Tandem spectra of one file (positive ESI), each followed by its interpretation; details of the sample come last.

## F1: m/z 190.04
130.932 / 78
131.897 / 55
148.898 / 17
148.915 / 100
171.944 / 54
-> Reads as inorganic or metal-containing ion. This scan alone may not settle the call. RT 594 s.

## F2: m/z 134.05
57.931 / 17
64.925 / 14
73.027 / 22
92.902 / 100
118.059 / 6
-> Reads as inorganic or metal-containing ion. This scan alone may not settle the call. RT 596 s.

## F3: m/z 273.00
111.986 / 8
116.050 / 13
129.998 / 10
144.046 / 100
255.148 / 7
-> Reads as inorganic or metal-containing ion. This scan alone may not settle the call. RT 596 s.

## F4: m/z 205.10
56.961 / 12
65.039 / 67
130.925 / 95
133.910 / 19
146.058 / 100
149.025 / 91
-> Reads as inorganic or metal-containing ion. This scan alone may not settle the call. RT 595 s.

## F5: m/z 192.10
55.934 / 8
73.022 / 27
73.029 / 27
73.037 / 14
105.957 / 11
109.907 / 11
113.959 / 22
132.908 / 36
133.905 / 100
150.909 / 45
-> Reads as inorganic or metal-containing ion. This scan alone may not settle the call. RT 597 s.

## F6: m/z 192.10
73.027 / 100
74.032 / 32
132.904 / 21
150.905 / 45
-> Reads as inorganic or metal-containing ion. This scan alone may not settle the call. RT 594 s.

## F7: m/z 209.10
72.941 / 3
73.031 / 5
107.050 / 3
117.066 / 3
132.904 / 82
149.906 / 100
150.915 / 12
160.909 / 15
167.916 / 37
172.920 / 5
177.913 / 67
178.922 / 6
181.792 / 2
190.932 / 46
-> Reads as inorganic or metal-containing ion. RT 595 s.

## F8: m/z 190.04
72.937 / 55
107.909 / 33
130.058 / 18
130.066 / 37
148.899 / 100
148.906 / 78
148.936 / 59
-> Reads as inorganic or metal-containing ion. This scan alone may not settle the call. RT 596 s.

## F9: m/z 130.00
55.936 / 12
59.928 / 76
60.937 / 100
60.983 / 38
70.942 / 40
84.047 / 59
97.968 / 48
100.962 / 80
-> Reads as inorganic or metal-containing ion. RT 595 s.

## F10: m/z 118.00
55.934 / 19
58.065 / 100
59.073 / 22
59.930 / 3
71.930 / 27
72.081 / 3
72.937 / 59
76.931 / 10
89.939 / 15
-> Reads as inorganic or metal-containing ion. RT 595 s.

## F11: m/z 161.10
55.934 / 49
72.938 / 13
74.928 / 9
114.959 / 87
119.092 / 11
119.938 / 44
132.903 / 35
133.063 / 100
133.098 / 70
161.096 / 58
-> Reads as inorganic or metal-containing ion. This scan alone may not settle the call. RT 594 s.

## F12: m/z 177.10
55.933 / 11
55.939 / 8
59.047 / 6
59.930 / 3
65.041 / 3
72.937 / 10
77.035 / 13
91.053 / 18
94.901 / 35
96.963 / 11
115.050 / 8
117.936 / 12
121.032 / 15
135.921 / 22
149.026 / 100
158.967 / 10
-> Reads as inorganic or metal-containing ion. This scan alone may not settle the call. RT 595 s.

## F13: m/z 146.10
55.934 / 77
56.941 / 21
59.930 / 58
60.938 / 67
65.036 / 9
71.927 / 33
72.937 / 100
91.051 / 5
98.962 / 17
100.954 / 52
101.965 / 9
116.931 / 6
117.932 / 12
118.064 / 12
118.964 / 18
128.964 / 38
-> Reads as inorganic or metal-containing ion. RT 597 s.

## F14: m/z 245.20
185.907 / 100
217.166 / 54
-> Reads as inorganic or metal-containing ion. This scan alone may not settle the call. RT 595 s.

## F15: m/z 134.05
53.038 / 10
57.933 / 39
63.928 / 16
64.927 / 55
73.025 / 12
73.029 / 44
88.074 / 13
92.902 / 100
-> Reads as inorganic or metal-containing ion. RT 594 s.

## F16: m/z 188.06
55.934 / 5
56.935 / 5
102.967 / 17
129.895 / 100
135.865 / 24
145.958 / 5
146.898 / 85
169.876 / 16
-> Reads as inorganic or metal-containing ion. RT 596 s.

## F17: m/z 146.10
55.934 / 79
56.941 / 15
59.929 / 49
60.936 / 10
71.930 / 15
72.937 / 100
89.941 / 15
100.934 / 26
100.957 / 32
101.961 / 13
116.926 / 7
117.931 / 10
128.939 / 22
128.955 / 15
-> Reads as inorganic or metal-containing ion. RT 594 s.

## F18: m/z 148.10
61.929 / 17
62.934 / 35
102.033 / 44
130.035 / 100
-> Reads as inorganic or metal-containing ion. This scan alone may not settle the call. RT 594 s.

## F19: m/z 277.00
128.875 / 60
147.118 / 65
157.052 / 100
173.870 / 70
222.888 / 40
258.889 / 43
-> Reads as inorganic or metal-containing ion. This scan alone may not settle the call. RT 595 s.

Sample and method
Organism: Mus musculus
Acquired on: ABI Sciex 5600 TripleTOF
Preparation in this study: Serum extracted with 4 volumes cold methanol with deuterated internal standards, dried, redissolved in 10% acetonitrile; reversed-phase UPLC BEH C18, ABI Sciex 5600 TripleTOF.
Material: serum
Genotype: Ahr heterozygous (Ahr+/-)
Treatment: none (chow diet)
Sample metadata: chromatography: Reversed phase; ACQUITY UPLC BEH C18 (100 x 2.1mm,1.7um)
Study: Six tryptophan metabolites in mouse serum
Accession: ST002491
